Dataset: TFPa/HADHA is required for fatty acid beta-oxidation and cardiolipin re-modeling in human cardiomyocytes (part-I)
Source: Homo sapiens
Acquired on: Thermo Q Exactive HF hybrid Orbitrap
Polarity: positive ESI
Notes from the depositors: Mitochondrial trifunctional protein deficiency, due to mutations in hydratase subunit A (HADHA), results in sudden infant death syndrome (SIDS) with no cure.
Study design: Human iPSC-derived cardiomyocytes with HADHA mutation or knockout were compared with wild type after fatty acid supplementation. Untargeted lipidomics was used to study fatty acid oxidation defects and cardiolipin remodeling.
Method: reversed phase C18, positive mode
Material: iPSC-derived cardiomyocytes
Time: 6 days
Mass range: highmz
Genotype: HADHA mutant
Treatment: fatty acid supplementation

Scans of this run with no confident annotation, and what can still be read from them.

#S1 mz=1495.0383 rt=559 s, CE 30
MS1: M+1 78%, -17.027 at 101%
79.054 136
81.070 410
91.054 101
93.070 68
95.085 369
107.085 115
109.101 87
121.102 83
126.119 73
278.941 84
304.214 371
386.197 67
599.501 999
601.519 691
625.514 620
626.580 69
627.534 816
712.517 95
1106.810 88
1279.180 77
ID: Tentative composition C83H150NO17P2+. Much of the strong signal is not assigned to this ion.

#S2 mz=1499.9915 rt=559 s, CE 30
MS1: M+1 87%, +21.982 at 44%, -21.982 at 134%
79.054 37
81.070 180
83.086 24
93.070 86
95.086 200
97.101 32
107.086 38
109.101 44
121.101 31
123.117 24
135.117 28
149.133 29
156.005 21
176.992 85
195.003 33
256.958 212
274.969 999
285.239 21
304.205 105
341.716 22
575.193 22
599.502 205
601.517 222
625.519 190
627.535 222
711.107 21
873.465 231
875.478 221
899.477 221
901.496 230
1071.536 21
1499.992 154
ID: Tentative composition C83H146NaO17P2+.

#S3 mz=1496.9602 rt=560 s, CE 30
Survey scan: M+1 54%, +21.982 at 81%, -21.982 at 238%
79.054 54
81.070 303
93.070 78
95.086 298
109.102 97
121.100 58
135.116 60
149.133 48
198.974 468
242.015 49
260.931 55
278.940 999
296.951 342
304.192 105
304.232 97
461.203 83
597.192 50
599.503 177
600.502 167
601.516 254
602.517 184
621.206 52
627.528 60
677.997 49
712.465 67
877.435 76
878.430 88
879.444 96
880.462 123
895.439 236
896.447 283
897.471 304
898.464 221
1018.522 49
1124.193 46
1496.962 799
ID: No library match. No formula scored well. Low-mass fragments fit 135.116 C10H15+, 121.100 C9H13+, 109.102 C8H13+, 95.086 C7H11+, 93.070 C7H9+, 81.070 C6H9+, 79.054 C6H7+.

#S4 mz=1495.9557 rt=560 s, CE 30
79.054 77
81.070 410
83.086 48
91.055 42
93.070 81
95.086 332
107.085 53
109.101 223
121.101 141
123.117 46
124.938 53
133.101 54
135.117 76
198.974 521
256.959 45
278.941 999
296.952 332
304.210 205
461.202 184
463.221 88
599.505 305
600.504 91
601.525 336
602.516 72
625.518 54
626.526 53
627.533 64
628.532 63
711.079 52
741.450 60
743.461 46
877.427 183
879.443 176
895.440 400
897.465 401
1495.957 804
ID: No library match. No formula scored well. Low-mass fragments fit 135.117 C10H15+, 133.101 C10H13+, 121.101 C9H13+, 109.101 C8H13+, 107.085 C8H11+, 95.086 C7H11+, 93.070 C7H9+, 81.070 C6H9+, 79.054 C6H7+. The spectrum may be mixed.

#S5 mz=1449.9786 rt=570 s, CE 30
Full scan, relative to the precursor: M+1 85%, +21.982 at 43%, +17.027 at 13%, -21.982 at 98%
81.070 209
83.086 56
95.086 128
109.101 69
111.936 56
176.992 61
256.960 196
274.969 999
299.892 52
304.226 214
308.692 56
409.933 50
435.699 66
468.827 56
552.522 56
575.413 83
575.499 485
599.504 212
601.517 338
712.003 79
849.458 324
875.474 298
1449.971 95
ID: Tentative composition C79H144NaO17P2+.

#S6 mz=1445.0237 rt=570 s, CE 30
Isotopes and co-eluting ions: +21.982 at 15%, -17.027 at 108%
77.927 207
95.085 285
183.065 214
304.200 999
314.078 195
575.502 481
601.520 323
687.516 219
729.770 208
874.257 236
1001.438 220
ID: Tentative composition C79H148NO17P2+. Much of the strong signal is not assigned to this ion.

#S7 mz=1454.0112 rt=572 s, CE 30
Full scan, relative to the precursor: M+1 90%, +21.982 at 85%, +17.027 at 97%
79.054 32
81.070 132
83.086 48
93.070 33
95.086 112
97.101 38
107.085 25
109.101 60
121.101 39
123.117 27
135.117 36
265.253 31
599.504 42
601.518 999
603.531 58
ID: Ion formula C81H147O17P2+; adduct and structure open. Much of the strong signal is not assigned to this ion.

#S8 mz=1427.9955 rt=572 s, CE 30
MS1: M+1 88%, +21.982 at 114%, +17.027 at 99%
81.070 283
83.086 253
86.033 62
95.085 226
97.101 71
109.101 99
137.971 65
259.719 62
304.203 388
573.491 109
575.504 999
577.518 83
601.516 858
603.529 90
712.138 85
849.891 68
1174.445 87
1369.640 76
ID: Tentative composition C79H145O17P2+. Much of the strong signal is not assigned to this ion.

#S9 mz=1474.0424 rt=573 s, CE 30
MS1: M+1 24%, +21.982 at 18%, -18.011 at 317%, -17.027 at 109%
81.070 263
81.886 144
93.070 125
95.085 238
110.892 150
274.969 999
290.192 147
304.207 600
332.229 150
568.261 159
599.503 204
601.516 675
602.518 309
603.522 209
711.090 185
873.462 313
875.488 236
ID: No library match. No formula scored well. Low-mass fragments fit 95.085 C7H11+, 93.070 C7H9+, 81.070 C6H9+.

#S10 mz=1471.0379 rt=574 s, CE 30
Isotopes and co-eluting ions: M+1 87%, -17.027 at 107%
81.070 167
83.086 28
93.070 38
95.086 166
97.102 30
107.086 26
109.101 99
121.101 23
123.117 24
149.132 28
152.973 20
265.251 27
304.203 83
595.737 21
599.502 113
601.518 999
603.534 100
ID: Ion formula C81H150NO17P2+; adduct and structure open. Much of the strong signal is not assigned to this ion.

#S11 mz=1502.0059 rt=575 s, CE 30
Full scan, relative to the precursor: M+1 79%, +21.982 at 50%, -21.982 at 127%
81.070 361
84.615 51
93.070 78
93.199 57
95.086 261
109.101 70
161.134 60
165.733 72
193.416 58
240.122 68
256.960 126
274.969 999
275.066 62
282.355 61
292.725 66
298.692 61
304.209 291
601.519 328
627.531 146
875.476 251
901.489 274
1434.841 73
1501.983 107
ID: A weak lead: CL 74:7, C83H148O17P2, [M+Na]+. Another ion of the same compound would help confirm this.
Peaks:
- m/z 275.066 C9H17NaO6P+
- m/z 274.969 C3H10NaO9P2+
- m/z 109.101 C8H13+
- m/z 95.086 C7H11+
- m/z 93.070 C7H9+
- m/z 81.070 C6H9+

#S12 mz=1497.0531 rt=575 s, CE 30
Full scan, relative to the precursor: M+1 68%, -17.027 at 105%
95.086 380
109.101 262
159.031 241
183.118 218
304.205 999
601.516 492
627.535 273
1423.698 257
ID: Tentative composition C83H152NO17P2+.
Peaks:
- m/z 159.031 C9H5NO2+•
- m/z 109.101 C8H13+
- m/z 95.086 C7H11+

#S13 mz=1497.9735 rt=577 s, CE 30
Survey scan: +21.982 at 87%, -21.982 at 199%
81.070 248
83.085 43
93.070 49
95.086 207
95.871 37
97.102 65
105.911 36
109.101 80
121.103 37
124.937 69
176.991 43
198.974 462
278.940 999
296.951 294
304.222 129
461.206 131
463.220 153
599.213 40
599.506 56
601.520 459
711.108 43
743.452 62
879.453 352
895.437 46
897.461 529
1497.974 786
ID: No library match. No formula scored well. Low-mass fragments fit 109.101 C8H13+, 97.102 C7H13+, 95.086 C7H11+, 81.070 C6H9+.

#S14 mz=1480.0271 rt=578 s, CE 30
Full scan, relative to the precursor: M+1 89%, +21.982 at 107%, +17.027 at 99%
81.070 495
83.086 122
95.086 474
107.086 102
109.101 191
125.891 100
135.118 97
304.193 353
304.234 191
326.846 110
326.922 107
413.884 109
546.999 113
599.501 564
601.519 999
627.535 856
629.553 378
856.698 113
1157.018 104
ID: Tentative composition C83H149O17P2+. Much of the strong signal is not assigned to this ion.

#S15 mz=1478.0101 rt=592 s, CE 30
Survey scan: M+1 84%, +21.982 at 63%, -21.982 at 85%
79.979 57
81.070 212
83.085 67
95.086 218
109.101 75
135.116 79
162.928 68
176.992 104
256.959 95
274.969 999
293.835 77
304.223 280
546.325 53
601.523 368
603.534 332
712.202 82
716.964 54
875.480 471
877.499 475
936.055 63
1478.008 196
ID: Tentative composition C81H148NaO17P2+.

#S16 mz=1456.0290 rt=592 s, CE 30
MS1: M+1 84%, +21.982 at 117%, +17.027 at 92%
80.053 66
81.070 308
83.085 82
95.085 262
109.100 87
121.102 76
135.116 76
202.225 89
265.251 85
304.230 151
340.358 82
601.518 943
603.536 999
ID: Ion formula C81H149O17P2+; adduct and structure open. Much of the strong signal is not assigned to this ion.
